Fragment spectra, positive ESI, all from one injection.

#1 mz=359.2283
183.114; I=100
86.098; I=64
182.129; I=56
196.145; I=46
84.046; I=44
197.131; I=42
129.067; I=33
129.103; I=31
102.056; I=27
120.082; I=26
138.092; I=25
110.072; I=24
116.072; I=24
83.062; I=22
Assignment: Tentatively Gln-Val-Leu, CC(C)CC(NC(=O)C(NC(=O)C(N)CCC(N)=O)C(C)C)C(=O)O or a related isomer (C16H30N4O5, [M+H]+). Observed at 200 s.
Candidates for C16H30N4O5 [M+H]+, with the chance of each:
- Gln-Val-Leu, CC(C)CC(NC(=O)C(NC(=O)C(N)CCC(N)=O)C(C)C)C(=O)O, p=28%
- Gln-Val-Ile, CCC(C)C(NC(=O)C(NC(=O)C(N)CCC(N)=O)C(C)C)C(=O)O, p=8%
- something else, p=64%
Fragment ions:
- m/z 197.131 C10H17N2O2+
- m/z 196.145 C10H18N3O+
- m/z 183.114 C9H15N2O2+
- m/z 182.129 C9H16N3O+
- m/z 138.092 C8H12NO+
- m/z 129.103 C6H13N2O+
- m/z 129.067 C5H9N2O2+
- m/z 120.082 C8H10N+
- m/z 116.072 C5H10NO2+
- m/z 110.072 C5H8N3+
- m/z 102.056 C4H8NO2+
- m/z 86.098 C5H12N+
- m/z 84.046 C4H6NO+

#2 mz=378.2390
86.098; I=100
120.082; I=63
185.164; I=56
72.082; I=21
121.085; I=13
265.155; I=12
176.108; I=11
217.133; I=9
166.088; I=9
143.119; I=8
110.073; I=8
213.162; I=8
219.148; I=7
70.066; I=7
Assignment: Tentatively Val-Ile-Phe, CCC(C)C(NC(=O)C(N)C(C)C)C(=O)NC(Cc1ccccc1)C(=O)O or a related isomer (C20H31N3O4, [M+H]+). Class: Polypeptides. Observed at 236 s.
Candidates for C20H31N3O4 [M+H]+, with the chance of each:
- Val-Leu-Phe, CC(C)CC(NC(=O)C(N)C(C)C)C(=O)NC(Cc1ccccc1)C(=O)O, p=19%
- Val-Ile-Phe, CCC(C)C(NC(=O)C(N)C(C)C)C(=O)NC(Cc1ccccc1)C(=O)O, p=8%
- something else, p=73%
Fragment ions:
- m/z 265.155 C14H21N2O3+
- m/z 213.162 C11H21N2O2+
- m/z 176.108 C11H14NO+
- m/z 166.088 C9H12NO2+
- m/z 143.119 C7H15N2O+
- m/z 120.082 C8H10N+
- m/z 86.098 C5H12N+
- m/z 72.082 C4H10N+
- m/z 70.066 C4H8N+

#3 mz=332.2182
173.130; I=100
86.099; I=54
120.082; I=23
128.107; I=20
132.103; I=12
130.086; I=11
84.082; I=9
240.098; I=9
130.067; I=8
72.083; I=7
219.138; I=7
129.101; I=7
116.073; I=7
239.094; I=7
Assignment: Best ion formula, uncertain: C15H30N3O5+. Observed at 219 s.
Candidates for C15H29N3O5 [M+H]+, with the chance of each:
- Ser-Leu-Leu, CC(C)CC(NC(=O)C(CC(C)C)NC(=O)C(N)CO)C(=O)O, p=15%
- Ser-Ile-Ile, CCC(C)C(NC(=O)C(NC(=O)C(N)CO)C(C)CC)C(=O)O, p=4%
- Thr-Val-Leu, CC(C)CC(NC(=O)C(NC(=O)C(N)C(C)O)C(C)C)C(=O)O, p=4%
- Ser-Ile-Leu, CCC(C)C(NC(=O)C(N)CO)C(=O)NC(CC(C)C)C(=O)O, p=4%
- Ser-Leu-Ile, CCC(C)C(NC(=O)C(CC(C)C)NC(=O)C(N)CO)C(=O)O, p=3%
- something else, p=70%
Fragment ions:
- m/z 173.130 C8H17N2O2+
- m/z 132.103 C6H14NO2+
- m/z 130.086 C6H12NO2+
- m/z 128.107 C7H14NO+
- m/z 120.082 C8H10N+
- m/z 84.082 C5H10N+

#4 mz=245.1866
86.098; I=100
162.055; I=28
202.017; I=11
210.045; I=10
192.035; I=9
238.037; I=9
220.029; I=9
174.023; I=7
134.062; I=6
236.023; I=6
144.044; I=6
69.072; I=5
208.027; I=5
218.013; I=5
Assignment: Tentatively H-Leu-Ile-OH, CCC(C)C(NC(=O)C(N)CC(C)C)C(=O)O or a related isomer (C12H24N2O3, [M+H]+). Class: Carboxylic acids and derivatives. Observed at 196 s.
Candidates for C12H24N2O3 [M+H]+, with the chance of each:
- Isoleucylisoleucine, CCC(C)C(N)C(=O)NC(C(=O)O)C(C)CC, p=11%
- H-Leu-Ile-OH, CCC(C)C(NC(=O)C(N)CC(C)C)C(=O)O, p=4%
- something else, p=85%
Fragment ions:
- m/z 86.098 C5H12N+

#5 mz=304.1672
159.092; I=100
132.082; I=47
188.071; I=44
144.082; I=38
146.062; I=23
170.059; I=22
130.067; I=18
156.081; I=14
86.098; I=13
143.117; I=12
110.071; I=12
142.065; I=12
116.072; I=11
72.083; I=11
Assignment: Tentatively tryptophylvaline, CC(C)C(NC(=O)C(N)Cc1c[nH]c2ccccc12)C(=O)O or a related isomer (C16H21N3O3, [M+H]+). Class: Carboxylic acids and derivatives. Observed at 207 s.
Candidates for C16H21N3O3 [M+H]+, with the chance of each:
- tryptophylvaline, CC(C)C(NC(=O)C(N)Cc1c[nH]c2ccccc12)C(=O)O, p=69%
- something else, p=31%
Fragment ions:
- m/z 188.071 C11H10NO2+
- m/z 159.092 C10H11N2+
- m/z 156.081 C11H10N+
- m/z 146.062 C9H8NO+
- m/z 144.082 C10H10N+
- m/z 142.065 C10H8N+
- m/z 132.082 C9H10N+
- m/z 130.067 C9H8N+
- m/z 116.072 C5H10NO2+
- m/z 110.071 C5H8N3+

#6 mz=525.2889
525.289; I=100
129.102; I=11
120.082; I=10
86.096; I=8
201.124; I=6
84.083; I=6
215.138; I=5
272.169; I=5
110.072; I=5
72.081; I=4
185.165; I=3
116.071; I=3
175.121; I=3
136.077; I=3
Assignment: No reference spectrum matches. No confident formula. Small ions: 136.077 C8H10NO+, 120.082 C8H10N+, 116.071 C5H10NO2+, 86.096 C5H12N+, 72.081 C4H10N+. Often a marker: 136.077 (tyrosine immonium), 120.082 (phenylalanine immonium), 86.096 (leucine or isoleucine immonium); isomers are possible. Observed at 227 s.

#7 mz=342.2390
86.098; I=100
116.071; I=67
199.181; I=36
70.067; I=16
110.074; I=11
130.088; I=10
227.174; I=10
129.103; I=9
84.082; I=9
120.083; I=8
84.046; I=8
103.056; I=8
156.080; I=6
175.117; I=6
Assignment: Tentatively Ile-Ile-Pro, CCC(C)C(N)C(=O)NC(C(=O)N1CCCC1C(=O)O)C(C)CC or a related isomer (C17H31N3O4, [M+H]+). Observed at 209 s.
Candidates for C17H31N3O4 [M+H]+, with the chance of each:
- Ile-Ile-Pro, CCC(C)C(N)C(=O)NC(C(=O)N1CCCC1C(=O)O)C(C)CC, p=6%
- Ile-Leu-Pro, CCC(C)C(N)C(=O)NC(CC(C)C)C(=O)N1CCCC1C(=O)O, p=4%
- something else, p=90%
Fragment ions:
- m/z 199.181 C11H23N2O+
- m/z 129.103 C6H13N2O+
- m/z 116.071 C5H10NO2+
- m/z 103.056 C8H7+
- m/z 86.098 C5H12N+
- m/z 84.082 C5H10N+
- m/z 84.046 C4H6NO+
- m/z 70.067 C4H8N+

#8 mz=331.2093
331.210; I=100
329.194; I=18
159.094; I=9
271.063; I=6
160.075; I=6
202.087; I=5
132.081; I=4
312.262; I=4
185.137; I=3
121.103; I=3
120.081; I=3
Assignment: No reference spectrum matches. No confident formula. Small ions: 132.081 C9H10N+, 121.103 C9H13+, 120.081 C8H10N+. Observed at 259 s.

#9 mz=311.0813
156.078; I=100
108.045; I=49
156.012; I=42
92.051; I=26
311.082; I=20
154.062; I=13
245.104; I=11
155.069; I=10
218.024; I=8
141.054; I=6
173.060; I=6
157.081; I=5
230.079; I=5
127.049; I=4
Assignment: [M+H]+ of C12H14N4O4S, probably Sulfadimethoxine, COc1cc(NS(=O)(=O)c2ccc(N)cc2)nc(OC)n1. Class: Benzene and substituted derivatives. Observed at 265 s.
Candidates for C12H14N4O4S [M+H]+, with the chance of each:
- Sulfadimethoxine, COc1cc(NS(=O)(=O)c2ccc(N)cc2)nc(OC)n1, p=79%
- sulphamoprine, COc1cc(OC)nc(NS(=O)(=O)c2ccc(N)cc2)n1, p=9%
- Sulfadoxine, COc1ncnc(NS(=O)(=O)c2ccc(N)cc2)c1OC, p=5%
- something else, p=7%
Fragment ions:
- m/z 311.082 C12H15N4O4S+ (precursor)
- m/z 245.104 C12H13N4O2+ loss of H2O2S
- m/z 218.024 C6H8N3O4S+ (*S(=O)(=O)Nc1cc(OC)nc(OC)n1)
- m/z 156.078 C6H10N3O2+ (*Nc1cc(OC)nc(OC)n1)
- m/z 156.012 C6H6NO2S+ (*S(=O)(=O)c1ccc(N)cc1)
- m/z 154.062 C6H8N3O2+ (*Nc1cc(OC)nc(OC)n1)
- m/z 108.045 C6H6NO+
- m/z 92.051 C6H6N+ (*c1ccc(N)cc1)

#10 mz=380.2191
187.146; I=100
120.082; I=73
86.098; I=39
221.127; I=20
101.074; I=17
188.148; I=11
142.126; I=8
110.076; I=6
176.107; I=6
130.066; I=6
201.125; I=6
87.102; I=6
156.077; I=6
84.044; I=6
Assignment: Tentatively Thr-Leu-Phe, CC(C)CC(NC(=O)C(N)C(C)O)C(=O)NC(Cc1ccccc1)C(=O)O or a related isomer (C19H29N3O5, [M+H]+). Class: Polypeptides. Observed at 231 s.
Candidates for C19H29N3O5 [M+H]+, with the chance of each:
- Thr-Leu-Phe, CC(C)CC(NC(=O)C(N)C(C)O)C(=O)NC(Cc1ccccc1)C(=O)O, p=9%
- Thr-Phe-Leu, CC(C)CC(NC(=O)C(Cc1ccccc1)NC(=O)C(N)C(C)O)C(=O)O, p=6%
- Thr-Phe-Ile, CCC(C)C(NC(=O)C(Cc1ccccc1)NC(=O)C(N)C(C)O)C(=O)O, p=4%
- Thr-Ile-Phe, CCC(C)C(NC(=O)C(N)C(C)O)C(=O)NC(Cc1ccccc1)C(=O)O, p=4%
- something else, p=77%
Fragment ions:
- m/z 201.125 C9H17N2O3+
- m/z 187.146 C9H19N2O2+
- m/z 176.107 C11H14NO+
- m/z 130.066 C9H8N+
- m/z 120.082 C8H10N+
- m/z 86.098 C5H12N+

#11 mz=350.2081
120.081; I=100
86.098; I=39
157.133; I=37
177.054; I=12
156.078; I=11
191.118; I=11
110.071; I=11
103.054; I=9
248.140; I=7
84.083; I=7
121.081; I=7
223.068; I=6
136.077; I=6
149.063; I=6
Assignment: Tentatively Ala-Leu-Phe, CC(C)CC(NC(=O)C(C)N)C(=O)NC(Cc1ccccc1)C(=O)O or a related isomer (C18H27N3O4, [M+H]+). Observed at 228 s.
Candidates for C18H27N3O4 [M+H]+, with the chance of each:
- Ala-Leu-Phe, CC(C)CC(NC(=O)C(C)N)C(=O)NC(Cc1ccccc1)C(=O)O, p=40%
- Ala-Ile-Phe, CCC(C)C(NC(=O)C(C)N)C(=O)NC(Cc1ccccc1)C(=O)O, p=4%
- Ala-Phe-Leu, CC(C)CC(NC(=O)C(Cc1ccccc1)NC(=O)C(C)N)C(=O)O, p=3%
- something else, p=53%
Fragment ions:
- m/z 248.140 C13H18N3O2+
- m/z 191.118 C11H15N2O+
- m/z 177.054 C8H7N3O2+•
- m/z 156.078 C6H10N3O2+
- m/z 136.077 C8H10NO+
- m/z 120.081 C8H10N+
- m/z 110.071 C5H8N3+
- m/z 103.054 C8H7+
- m/z 86.098 C5H12N+

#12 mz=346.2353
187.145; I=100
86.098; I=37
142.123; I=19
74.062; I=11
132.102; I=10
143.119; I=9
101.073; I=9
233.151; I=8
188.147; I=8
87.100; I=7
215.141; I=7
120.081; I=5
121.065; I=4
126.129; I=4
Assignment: Tentatively Thr-Leu-Ile, CCC(C)C(NC(=O)C(CC(C)C)NC(=O)C(N)C(C)O)C(=O)O or a related isomer (C16H31N3O5, [M+H]+). Class: Polypeptides. Observed at 220 s.
Candidates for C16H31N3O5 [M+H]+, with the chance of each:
- Thr-Ile-Leu, CCC(C)C(NC(=O)C(N)C(C)O)C(=O)NC(CC(C)C)C(=O)O, p=10%
- Thr-Ile-Ile, CCC(C)C(NC(=O)C(NC(=O)C(N)C(C)O)C(C)CC)C(=O)O, p=8%
- Thr-Leu-Ile, CCC(C)C(NC(=O)C(CC(C)C)NC(=O)C(N)C(C)O)C(=O)O, p=5%
- Thr-Leu-Leu, CC(C)CC(NC(=O)C(CC(C)C)NC(=O)C(N)C(C)O)C(=O)O, p=4%
- something else, p=73%
Fragment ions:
- m/z 233.151 C10H21N2O4+
- m/z 215.141 C10H19N2O3+
- m/z 187.145 C9H19N2O2+
- m/z 143.119 C7H15N2O+
- m/z 142.123 C8H16NO+
- m/z 132.102 C6H14NO2+
- m/z 121.065 C8H9O+
- m/z 120.081 C8H10N+
- m/z 101.073 C4H9N2O+
- m/z 86.098 C5H12N+

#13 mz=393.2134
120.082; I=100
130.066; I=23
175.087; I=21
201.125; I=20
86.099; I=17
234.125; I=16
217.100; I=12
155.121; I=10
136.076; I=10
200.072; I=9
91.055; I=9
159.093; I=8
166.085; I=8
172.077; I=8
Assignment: Likely formula C19H28N4O5 ([M+H]+, ion C19H29N4O5+). Class: Polypeptides. Observed at 230 s.
Candidates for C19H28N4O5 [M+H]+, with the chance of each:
- Asn-Phe-Leu, CC(C)CC(NC(=O)C(Cc1ccccc1)NC(=O)C(N)CC(N)=O)C(=O)O, p=30%
- Asn-Phe-Ile, CCC(C)C(NC(=O)C(Cc1ccccc1)NC(=O)C(N)CC(N)=O)C(=O)O, p=9%
- something else, p=61%
Fragment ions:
- m/z 234.125 C12H16N3O2+
- m/z 217.100 C12H13N2O2+
- m/z 201.125 C9H17N2O3+
- m/z 200.072 C12H10NO2+
- m/z 175.087 C10H11N2O+
- m/z 172.077 C11H10NO+
- m/z 159.093 C10H11N2+
- m/z 136.076 C8H10NO+
- m/z 130.066 C9H8N+
- m/z 120.082 C8H10N+
- m/z 91.055 C7H7+

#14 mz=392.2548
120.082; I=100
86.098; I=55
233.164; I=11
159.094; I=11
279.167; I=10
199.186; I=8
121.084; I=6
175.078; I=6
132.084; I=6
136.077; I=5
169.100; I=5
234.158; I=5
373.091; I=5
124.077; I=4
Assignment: Tentatively Phe-Leu-Ile, CCC(C)C(NC(=O)C(CC(C)C)NC(=O)C(N)Cc1ccccc1)C(=O)O or a related isomer (C21H33N3O4, [M+H]+). Class: Polypeptides. Observed at 249 s.
Fragment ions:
- m/z 136.077 C8H10NO+
- m/z 124.077 C7H10NO+
- m/z 120.082 C8H10N+
- m/z 86.098 C5H12N+

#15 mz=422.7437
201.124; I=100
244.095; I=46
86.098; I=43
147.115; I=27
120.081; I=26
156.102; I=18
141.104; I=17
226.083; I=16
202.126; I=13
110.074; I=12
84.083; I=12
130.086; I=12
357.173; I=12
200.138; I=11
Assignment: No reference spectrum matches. No confident formula. Small ions: 141.104 C7H13N2O+, 120.081 C8H10N+. Often a marker: 120.081 (phenylalanine immonium); isomers are possible. Observed at 230 s.

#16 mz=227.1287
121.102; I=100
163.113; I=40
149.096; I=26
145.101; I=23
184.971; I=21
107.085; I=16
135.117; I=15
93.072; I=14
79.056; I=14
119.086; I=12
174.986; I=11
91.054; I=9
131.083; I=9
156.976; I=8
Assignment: Likely formula C12H18O4 ([M+H]+, ion C12H19O4+). Observed at 218 s.
Candidates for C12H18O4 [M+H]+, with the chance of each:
- 12-hydroxyjasmonic acid, O=C(O)CC1CCC(=O)C1CC=CCCO, p=16%
- 5-[4-(5-oxooxolan-2-yl)butyl]oxolan-2-one, O=C1CCC(CCCCC2CCC(=O)O2)O1, p=10%
- 3-(2-oxo-1-oxaspiro[4.5]decan-4-yl)propanoic acid, O=C(O)CCC1CC(=O)OC12CCCCC2, p=3%
- something else, p=71%
Fragment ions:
- m/z 163.113 C11H15O+ loss of CH2O2 + H2O
- m/z 149.096 C10H13O+ loss of C2H6O3
- m/z 135.117 C10H15+ loss of C2H4O4
- m/z 121.102 C9H13+
- m/z 119.086 C9H11+
- m/z 91.054 C7H7+
- m/z 79.056 C6H7+

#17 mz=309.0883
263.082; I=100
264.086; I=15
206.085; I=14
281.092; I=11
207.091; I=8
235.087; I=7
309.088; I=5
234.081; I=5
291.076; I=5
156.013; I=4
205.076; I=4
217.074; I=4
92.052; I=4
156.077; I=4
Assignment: [M+H]+ of C17H12N2O4, probably Flazin, O=C(O)c1cc2c([nH]c3ccccc32)c(-c2ccc(CO)o2)n1. Class: Harmala alkaloids. Observed at 274 s.
Candidates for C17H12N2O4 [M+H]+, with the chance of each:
- Flazin, O=C(O)c1cc2c([nH]c3ccccc32)c(-c2ccc(CO)o2)n1, p=81%
- something else, p=19%
Fragment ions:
- m/z 309.088 C17H13N2O4+ (precursor)
- m/z 291.076 C17H11N2O3+ loss of H2O
- m/z 263.082 C16H11N2O2+ loss of CH2O2
- m/z 235.087 C15H11N2O+ loss of C2H2O3
- m/z 206.085 C14H10N2+•

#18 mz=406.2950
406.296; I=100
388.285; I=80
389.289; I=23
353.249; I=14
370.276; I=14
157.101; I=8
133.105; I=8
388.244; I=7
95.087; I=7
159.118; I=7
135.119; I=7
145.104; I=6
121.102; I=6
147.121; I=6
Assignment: Ion formula C24H40NO4+; adduct and structure open. A better scan would help confirm this. Observed at 274 s.
Candidates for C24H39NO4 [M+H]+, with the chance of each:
- CC(CCC(=O)O)C1CCC2C3C(O)CC4CC(N)CCC4(C)C3CC(=O)C12C, p=8%
- CC(CCC(N)=O)C1CCC2C3C(O)CC4CC(O)C=CC4(C)C3CC(O)C12C, p=4%
- something else, p=88%
Fragment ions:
- m/z 406.296 C24H40NO4+ (precursor)
- m/z 388.285 C24H38NO3+ loss of H2O
- m/z 370.276 C24H36NO2+ loss of 2 H2O
- m/z 353.249 C24H33O2+ loss of 2 H2O + NH3
- m/z 159.118 C12H15+
- m/z 121.102 C9H13+
- m/z 95.087 C7H11+

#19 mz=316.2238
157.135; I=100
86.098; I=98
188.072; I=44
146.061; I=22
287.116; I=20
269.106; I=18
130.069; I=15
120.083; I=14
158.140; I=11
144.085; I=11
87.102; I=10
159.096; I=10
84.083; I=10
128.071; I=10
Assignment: Best ion formula, uncertain: C15H30N3O4+. A better scan would help confirm this. Observed at 219 s.
Fragment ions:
- m/z 157.135 C8H17N2O+
- m/z 146.061 C9H8NO+
- m/z 128.071 C6H10NO2+
- m/z 86.098 C5H12N+

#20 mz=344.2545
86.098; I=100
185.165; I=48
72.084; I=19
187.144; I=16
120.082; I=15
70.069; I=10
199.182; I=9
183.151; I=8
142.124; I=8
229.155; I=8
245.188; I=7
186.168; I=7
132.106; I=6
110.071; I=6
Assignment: Ion formula C17H34N3O4+; adduct and structure open. Much of the strong signal is not assigned to this ion. Observed at 223 s.

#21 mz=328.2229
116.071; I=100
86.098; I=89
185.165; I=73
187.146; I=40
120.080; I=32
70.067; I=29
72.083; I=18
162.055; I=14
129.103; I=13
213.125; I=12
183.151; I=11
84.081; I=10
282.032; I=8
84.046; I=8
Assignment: Likely formula C16H29N3O4 ([M+H]+, ion C16H30N3O4+). A better scan would help confirm this. Observed at 198 s.
Candidates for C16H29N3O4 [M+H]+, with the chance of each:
- Pro-Val-Ile, CCC(C)C(NC(=O)C(NC(=O)C1CCCN1)C(C)C)C(=O)O, p=17%
- something else, p=83%
Fragment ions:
- m/z 213.125 C10H17N2O3+
- m/z 187.146 C9H19N2O2+
- m/z 185.165 C10H21N2O+
- m/z 183.151 C10H19N2O+
- m/z 162.055 C9H8NO2+
- m/z 129.103 C6H13N2O+
- m/z 116.071 C5H10NO2+
- m/z 86.098 C5H12N+
- m/z 84.081 C5H10N+
- m/z 84.046 C4H6NO+

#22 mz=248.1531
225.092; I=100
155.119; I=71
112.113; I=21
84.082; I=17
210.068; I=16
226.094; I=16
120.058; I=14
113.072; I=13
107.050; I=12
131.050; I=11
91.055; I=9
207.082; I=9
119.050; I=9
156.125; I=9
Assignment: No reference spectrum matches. No confident formula. Small ions: 113.072 C5H9N2O+, 112.113 C7H14N+, 84.082 C5H10N+. Often a marker: 84.082 (lysine or pipecolate immonium); isomers are possible. Observed at 210 s.

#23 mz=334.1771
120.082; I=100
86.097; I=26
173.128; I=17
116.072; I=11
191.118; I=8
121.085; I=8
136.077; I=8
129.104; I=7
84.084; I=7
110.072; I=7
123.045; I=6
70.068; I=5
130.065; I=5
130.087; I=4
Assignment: Likely formula C17H23N3O4 ([M+H]+, ion C17H24N3O4+). A better scan would help confirm this. Observed at 205 s.
Fragment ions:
- m/z 191.118 C11H15N2O+
- m/z 173.128 C8H17N2O2+
- m/z 136.077 C8H10NO+
- m/z 130.087 C6H12NO2+
- m/z 130.065 C9H8N+
- m/z 129.104 C6H13N2O+
- m/z 123.045 C7H7O2+
- m/z 120.082 C8H10N+
- m/z 116.072 C5H10NO2+
- m/z 110.072 C5H8N3+
- m/z 86.097 C5H12N+

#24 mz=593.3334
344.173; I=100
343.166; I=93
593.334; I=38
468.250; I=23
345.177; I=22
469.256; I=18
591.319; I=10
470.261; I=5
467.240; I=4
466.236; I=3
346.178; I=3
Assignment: Likely formula C33H44N4O6 ([M+H]+, ion C33H45N4O6+). Class: Tetrapyrroles and derivatives. Observed at 274 s.
Candidates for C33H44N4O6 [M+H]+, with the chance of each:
- CCC1=C(C)C(=O)NC1CC1=NC(=Cc2[nH]c(CC3NC(=O)C(CC)C3C)c(C)c2CCC(=O)O)C(CCC(=O)O)=C1C (in silico), p=12%
- CCC=C(C)C(Cc1[nH]c(C=C2N=C(CC3NC(=O)C(C)=C3CC)C(C)=C2CCC(=O)O)c(CCC(=O)O)c1C)NC=O, p=4%
- something else, p=84%
Fragment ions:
- m/z 593.334 C33H45N4O6+ (precursor)
- m/z 468.250 C26H34N3O5+
- m/z 343.166 C19H23N2O4+

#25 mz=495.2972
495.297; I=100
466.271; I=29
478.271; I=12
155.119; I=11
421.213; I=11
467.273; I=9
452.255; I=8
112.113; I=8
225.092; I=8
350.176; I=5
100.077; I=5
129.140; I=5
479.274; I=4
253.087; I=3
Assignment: Likely formula C28H38N4O4 ([M+H]+, ion C28H39N4O4+). Class: Macrolactams. Observed at 210 s.
Candidates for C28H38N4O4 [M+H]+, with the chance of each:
- O=C1CC2NCCCNCCCCN(CCCN1)C(=O)CCc1ccc(O)c(c1)Oc1ccc2cc1 (in silico), p=17%
- something else, p=83%
Fragment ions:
- m/z 495.297 C28H39N4O4+ (precursor)
- m/z 478.271 C28H36N3O4+ loss of NH3
- m/z 466.271 C27H36N3O4+ loss of CH3N
- m/z 452.255 C26H34N3O4+ loss of C2H5N
- m/z 421.213 C25H29N2O4+ loss of C3H10N2
- m/z 253.087 C16H13O3+
- m/z 225.092 C15H13O2+
- m/z 155.119 C8H15N2O+
- m/z 129.140 C7H17N2+
- m/z 112.113 C7H14N+
- m/z 100.077 C5H10NO+

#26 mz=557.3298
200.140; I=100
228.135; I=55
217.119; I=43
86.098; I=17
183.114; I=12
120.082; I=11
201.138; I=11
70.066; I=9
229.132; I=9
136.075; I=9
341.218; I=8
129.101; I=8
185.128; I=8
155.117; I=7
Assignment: Likely formula C25H44N6O8 ([M+H]+, ion C25H45N6O8+). Class: Polypeptides. Observed at 222 s.
Fragment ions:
- m/z 228.135 C10H18N3O3+
- m/z 217.119 C9H17N2O4+
- m/z 200.140 C9H18N3O2+
- m/z 183.114 C9H15N2O2+
- m/z 120.082 C8H10N+
- m/z 86.098 C5H12N+
- m/z 70.066 C4H8N+

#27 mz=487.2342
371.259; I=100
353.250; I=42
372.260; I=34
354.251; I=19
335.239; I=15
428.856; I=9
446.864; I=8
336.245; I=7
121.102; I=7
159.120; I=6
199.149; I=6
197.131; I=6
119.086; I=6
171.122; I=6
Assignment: Best ion formula, uncertain: C24H39O8S+. A better scan would help confirm this. Observed at 297 s.

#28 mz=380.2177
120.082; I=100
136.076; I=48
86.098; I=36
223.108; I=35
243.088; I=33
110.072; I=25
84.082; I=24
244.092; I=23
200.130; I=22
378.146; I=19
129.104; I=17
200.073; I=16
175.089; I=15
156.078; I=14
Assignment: Likely formula C19H29N3O5 ([M+H]+, ion C19H30N3O5+). A better scan would help confirm this. Observed at 207 s.
Fragment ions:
- m/z 223.108 C11H15N2O3+
- m/z 200.130 C10H18NO3+
- m/z 156.078 C6H10N3O2+
- m/z 136.076 C8H10NO+
- m/z 120.082 C8H10N+
- m/z 110.072 C5H8N3+
- m/z 86.098 C5H12N+
- m/z 84.082 C5H10N+

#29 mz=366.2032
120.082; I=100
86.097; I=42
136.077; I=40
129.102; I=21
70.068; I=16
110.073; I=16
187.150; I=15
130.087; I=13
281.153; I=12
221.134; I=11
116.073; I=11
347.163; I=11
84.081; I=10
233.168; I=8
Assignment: Likely formula C18H27N3O5 ([M+H]+, ion C18H28N3O5+). Class: Polypeptides. Observed at 202 s.
Candidates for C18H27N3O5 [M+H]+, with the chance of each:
- Leu-Phe-Ser, CC(C)CC(N)C(=O)NC(Cc1ccccc1)C(=O)NC(CO)C(=O)O, p=15%
- Leu-Ser-Phe, CC(C)CC(N)C(=O)NC(CO)C(=O)NC(Cc1ccccc1)C(=O)O, p=4%
- something else, p=81%
Fragment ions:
- m/z 281.153 C17H19N3O+•
- m/z 221.134 C17H17+
- m/z 187.150 C14H19+
- m/z 136.077 C8H10NO+
- m/z 130.087 C6H12NO2+
- m/z 129.102 C6H13N2O+
- m/z 120.082 C8H10N+
- m/z 110.073 C5H8N3+
- m/z 86.097 C5H12N+
- m/z 84.081 C5H10N+

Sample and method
Organism: Mus musculus
Mass spectrometer: maXis
Preparation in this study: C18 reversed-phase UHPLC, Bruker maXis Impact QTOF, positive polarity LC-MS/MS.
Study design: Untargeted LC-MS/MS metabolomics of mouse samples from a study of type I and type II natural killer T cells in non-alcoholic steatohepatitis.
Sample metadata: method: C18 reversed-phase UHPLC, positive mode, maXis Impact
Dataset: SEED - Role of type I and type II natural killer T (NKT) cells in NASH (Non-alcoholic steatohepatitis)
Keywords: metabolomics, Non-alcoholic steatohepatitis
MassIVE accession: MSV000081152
